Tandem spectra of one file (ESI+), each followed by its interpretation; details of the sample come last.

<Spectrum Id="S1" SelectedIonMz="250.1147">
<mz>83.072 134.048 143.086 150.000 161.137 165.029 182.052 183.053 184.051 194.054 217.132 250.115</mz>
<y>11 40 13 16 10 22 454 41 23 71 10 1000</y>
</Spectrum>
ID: Tentatively N-(3-methylbut-2-enyl)-2-methylsulfanyl-7H-purin-6-amine, CSc1nc(NCC=C(C)C)c2[nH]cnc2n1 (C11H15N5S, [M+H]+). This scan alone may not settle the call. Estimated probability 0.51. Observed at 271 s.
Annotated peaks: m/z 182.052 C6H8N5S+ (loss of C5H8) | m/z 250.115 precursor
Chance of each structure for C11H15N5S [M+H]+: N-(3-methylbut-2-enyl)-2-methylsulfanyl-7H-purin-6-amine, CSc1nc(NCC=C(C)C)c2[nH]cnc2n1: 51% | none of these: 49%

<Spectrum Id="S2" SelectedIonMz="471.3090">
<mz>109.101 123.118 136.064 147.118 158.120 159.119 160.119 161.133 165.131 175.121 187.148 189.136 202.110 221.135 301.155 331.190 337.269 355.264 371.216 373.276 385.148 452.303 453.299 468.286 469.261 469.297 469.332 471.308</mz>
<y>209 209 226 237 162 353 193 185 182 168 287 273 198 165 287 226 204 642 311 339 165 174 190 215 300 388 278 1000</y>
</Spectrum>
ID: Mass differences fit H2O to 453.299. Low-mass fragments fit 147.118 C11H15+, 123.118 C9H15+, 109.101 C8H13+. Observed at 278 s.

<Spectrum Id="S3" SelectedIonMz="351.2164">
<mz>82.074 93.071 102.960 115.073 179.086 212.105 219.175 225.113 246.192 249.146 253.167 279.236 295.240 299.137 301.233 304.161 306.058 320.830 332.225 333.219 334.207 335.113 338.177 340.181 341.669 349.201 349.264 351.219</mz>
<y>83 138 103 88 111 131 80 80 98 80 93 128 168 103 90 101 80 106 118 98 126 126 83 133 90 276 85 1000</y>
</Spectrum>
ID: Best ion formula, uncertain: C20H31O5+. Observed at 278 s.

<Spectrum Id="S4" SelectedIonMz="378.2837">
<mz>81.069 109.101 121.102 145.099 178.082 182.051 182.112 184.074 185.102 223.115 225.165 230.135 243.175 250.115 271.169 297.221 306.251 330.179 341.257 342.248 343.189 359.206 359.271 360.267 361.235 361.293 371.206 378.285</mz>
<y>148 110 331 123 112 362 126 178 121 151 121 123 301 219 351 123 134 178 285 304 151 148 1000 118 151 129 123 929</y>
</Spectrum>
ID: Best ion formula, uncertain: C22H37N2O3+. What was isolated is the M+1 isotope of that ion. Observed at 284 s.

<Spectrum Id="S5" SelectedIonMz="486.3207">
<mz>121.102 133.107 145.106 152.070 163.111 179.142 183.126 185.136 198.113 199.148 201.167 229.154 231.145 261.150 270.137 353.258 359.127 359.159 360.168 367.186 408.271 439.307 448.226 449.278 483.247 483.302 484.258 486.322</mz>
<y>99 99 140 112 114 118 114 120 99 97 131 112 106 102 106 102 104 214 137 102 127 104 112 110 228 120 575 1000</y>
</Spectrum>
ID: Low-mass fragments fit 121.102 C9H13+. Observed at 267 s.

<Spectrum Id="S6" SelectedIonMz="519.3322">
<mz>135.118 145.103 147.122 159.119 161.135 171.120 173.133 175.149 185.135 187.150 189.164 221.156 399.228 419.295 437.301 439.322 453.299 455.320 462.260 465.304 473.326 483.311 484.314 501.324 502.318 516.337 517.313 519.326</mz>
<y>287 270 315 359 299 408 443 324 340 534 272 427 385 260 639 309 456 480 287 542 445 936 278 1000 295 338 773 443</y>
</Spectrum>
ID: C30H47O7+; most likely C30H46O7 as [M+H]+. No structure assigned. Estimated probability 0.82. Observed at 281 s.
Annotated peaks: m/z 135.118 C10H15+ | m/z 173.133 C13H17+ | m/z 175.149 C13H19+ | m/z 185.135 C14H17+ | m/z 187.150 C14H19+ | m/z 189.164 C14H21+ | m/z 221.156 C14H21O2+ | m/z 419.295 C29H39O2+ | m/z 439.322 C29H43O3+ (loss of CH4O4) | m/z 453.299 C29H41O4+ (loss of CH6O3) | m/z 455.320 C29H43O4+ (loss of CH2O2 + H2O) | m/z 465.304 C30H41O4+ (loss of 3 H2O) | m/z 473.326 C29H45O5+ (loss of CH2O2) | m/z 483.311 C30H43O5+ (loss of 2 H2O) | m/z 501.324 C30H45O6+ (loss of H2O)

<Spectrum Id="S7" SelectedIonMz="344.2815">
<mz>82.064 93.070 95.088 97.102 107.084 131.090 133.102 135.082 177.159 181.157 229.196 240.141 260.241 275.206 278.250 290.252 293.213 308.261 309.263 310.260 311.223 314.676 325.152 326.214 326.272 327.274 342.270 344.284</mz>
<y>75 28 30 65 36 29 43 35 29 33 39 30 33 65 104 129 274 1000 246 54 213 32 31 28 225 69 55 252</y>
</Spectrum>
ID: Composition C19H38NO4+; not identified further. This scan alone may not settle the call. Estimated probability 0.96. Observed at 281 s.
Annotated peaks: m/z 82.064 C5H8N+ | m/z 97.102 C7H13+ | m/z 133.102 C10H13+ | m/z 278.250 C18H32NO+ (loss of CH6O3) | m/z 308.261 C19H34NO2+ (loss of 2 H2O) | m/z 326.272 C19H36NO3+ (loss of H2O) | m/z 344.284 precursor

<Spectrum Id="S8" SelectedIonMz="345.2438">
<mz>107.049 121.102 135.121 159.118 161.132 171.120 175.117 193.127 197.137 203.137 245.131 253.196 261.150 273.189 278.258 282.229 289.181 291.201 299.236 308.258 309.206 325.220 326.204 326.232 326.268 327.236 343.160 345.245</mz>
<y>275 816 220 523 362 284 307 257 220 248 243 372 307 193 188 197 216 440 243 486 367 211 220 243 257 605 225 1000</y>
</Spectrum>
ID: Composition C22H33O3+; not identified further. Much of the strong signal is not assigned to this ion. Observed at 267 s.

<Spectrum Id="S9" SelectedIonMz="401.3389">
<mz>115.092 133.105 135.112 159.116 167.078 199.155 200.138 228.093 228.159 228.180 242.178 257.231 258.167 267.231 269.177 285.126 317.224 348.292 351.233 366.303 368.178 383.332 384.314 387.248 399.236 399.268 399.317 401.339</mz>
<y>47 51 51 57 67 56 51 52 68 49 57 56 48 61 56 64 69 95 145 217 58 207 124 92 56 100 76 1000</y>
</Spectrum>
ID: Best ion formula, uncertain: C22H45N2O4+. Observed at 279 s.

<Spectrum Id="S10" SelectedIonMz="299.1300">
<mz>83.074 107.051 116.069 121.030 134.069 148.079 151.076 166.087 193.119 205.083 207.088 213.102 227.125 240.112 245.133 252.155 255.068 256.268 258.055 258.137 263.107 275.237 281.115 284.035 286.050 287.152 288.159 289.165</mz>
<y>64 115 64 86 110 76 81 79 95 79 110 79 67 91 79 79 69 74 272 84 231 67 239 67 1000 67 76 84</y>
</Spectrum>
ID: Best ion formula, uncertain: C18H19O4+. This scan alone may not settle the call. Much of the strong signal is not assigned to this ion. Observed at 272 s.

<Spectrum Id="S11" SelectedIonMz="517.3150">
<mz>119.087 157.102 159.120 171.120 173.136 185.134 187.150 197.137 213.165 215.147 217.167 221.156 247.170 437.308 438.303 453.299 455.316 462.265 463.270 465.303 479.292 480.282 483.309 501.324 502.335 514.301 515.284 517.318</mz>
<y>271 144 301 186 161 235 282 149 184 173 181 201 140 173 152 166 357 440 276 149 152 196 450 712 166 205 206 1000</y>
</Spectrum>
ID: Best ion formula, uncertain: C30H45O7+. This scan alone may not settle the call. Observed at 279 s.

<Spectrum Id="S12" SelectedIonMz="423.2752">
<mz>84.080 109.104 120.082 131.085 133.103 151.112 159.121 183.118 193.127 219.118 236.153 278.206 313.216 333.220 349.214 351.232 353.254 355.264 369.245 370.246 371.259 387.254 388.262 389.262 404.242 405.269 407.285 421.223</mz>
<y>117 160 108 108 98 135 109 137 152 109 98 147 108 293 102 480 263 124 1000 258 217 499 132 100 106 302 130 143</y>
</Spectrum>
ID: Mass differences fit 2 H2O to 387.254, 3 H2O to 369.245. Low-mass fragments fit 133.103 C10H13+, 120.082 C8H10N+. Observed at 287 s.

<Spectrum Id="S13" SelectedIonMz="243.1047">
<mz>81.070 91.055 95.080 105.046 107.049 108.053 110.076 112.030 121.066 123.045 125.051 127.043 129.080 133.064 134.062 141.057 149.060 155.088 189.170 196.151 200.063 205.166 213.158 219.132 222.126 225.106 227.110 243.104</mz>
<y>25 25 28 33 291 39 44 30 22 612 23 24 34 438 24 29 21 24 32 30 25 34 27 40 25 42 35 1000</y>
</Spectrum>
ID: Ranked ion formulas (unconfirmed): C12H19O3S+ 0.09. Observed at 264 s.

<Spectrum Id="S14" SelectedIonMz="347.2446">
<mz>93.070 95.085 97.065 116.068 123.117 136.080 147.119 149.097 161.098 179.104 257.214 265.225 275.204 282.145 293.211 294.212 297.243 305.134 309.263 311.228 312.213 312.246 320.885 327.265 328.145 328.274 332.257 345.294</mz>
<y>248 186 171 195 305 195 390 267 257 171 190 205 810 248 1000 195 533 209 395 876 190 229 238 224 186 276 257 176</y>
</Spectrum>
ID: C18H35O6+; most likely C18H34O6 as [M+H]+. No structure assigned. Observed at 288 s.

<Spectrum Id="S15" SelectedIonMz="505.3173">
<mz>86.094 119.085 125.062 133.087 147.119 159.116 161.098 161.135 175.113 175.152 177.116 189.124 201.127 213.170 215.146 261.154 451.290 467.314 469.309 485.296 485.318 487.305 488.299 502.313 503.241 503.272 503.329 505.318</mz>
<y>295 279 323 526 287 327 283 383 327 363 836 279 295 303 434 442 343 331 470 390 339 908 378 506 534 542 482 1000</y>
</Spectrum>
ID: Mass differences fit H2O to 487.305. Observed at 265 s.

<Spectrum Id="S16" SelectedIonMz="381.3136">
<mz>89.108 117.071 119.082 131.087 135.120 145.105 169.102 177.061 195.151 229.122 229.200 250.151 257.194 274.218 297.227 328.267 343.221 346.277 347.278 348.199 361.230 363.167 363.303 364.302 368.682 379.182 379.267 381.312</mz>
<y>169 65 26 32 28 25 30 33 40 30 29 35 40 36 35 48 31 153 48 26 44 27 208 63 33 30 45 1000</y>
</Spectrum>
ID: Best ion formula, uncertain: C22H41N2O3+. This scan alone may not settle the call. Estimated probability 0.82. Observed at 270 s.
Annotated peaks: m/z 89.108 C4H13N2+ | m/z 117.071 C9H9+ | m/z 119.082 C4H11N2O2+ | m/z 131.087 C10H11+ | m/z 169.102 C13H13+ | m/z 195.151 C11H19N2O+ | m/z 328.267 C22H34NO+ (loss of 2 H2O + NH3) | m/z 346.277 C22H36NO2+ (loss of H2O + NH3) | m/z 363.303 C22H39N2O2+ (loss of H2O) | m/z 381.312 precursor

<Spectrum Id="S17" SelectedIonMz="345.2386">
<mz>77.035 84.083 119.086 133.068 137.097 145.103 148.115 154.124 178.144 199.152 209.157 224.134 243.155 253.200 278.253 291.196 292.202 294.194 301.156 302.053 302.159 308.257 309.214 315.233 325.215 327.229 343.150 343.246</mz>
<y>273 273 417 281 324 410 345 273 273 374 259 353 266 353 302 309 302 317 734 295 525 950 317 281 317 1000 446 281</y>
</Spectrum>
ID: Best ion formula, uncertain: C20H34NaO3+. This scan alone may not settle the call. Much of the strong signal is not assigned to this ion. Observed at 269 s.

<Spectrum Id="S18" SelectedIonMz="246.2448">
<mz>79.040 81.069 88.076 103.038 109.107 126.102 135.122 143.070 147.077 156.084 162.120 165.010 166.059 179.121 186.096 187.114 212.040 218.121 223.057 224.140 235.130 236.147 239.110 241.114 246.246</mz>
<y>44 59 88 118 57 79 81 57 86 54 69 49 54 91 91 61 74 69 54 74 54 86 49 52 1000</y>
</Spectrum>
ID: Best ion formula, uncertain: C14H32NO2+. This scan alone may not settle the call. Observed at 280 s.

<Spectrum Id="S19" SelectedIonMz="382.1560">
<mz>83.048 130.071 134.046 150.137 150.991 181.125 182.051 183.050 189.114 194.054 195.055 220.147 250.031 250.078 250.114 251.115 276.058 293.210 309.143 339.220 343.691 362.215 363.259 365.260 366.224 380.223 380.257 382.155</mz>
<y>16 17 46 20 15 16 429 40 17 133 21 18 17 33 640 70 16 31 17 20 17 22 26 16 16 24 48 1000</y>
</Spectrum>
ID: Likely CSc1nc(NCC=C(C)C)c2ncn(C3OC(CO)C(O)C3O)c2n1 (C16H23N5O4S, [M+H]+). Likely class: Purine nucleosides. Estimated probability 0.74. Observed at 278 s.
Annotated peaks: m/z 250.078 C10H12N5OS+ | m/z 250.114 C11H16N5S+ (*n1cnc2c(NCC=C(C)C)nc(SC)nc21) | m/z 382.155 precursor
Chance of each structure for C16H23N5O4S [M+H]+: CSc1nc(NCC=C(C)C)c2ncn(C3OC(CO)C(O)C3O)c2n1: 74% | none of these: 26%

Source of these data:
Source: Mus musculus
Instrument: maXis
Sample: method: reverse phase C18, ESI positive, maXis Impact HD; antibiotics: none; health: NASH, adenomas, CD8KO; material: feces; strain: C57Bl/6; extract: ethanol-water (9:1); treatment: normal chow diet; time: 11 months; genotype: Cd8a knockout
Project: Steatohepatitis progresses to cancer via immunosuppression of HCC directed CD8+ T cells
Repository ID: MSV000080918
